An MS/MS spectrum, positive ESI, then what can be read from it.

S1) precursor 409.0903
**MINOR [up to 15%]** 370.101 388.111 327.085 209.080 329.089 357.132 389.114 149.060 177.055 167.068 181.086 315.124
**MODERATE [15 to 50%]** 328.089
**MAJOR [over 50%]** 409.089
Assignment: Tentative composition C20H18NaO8+. This scan alone may not settle the call. Observed at 5.5 min.

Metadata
Acquired on: Maxis II HD Bruker q-TOF
Study design: A spectral library dataset of NIH natural products plate 15 acquired with different MS/MS precursor filtering (isolation) windows from 0.5 to 10 Da. The design tests how window width affects acquisition; blanks are included.
Sample: method: filtering window 9 Da; material: NIH natural products library plate 15
Title: Filtering window from 0.5 to 10 Da - NIH natural products plate 15
MassIVE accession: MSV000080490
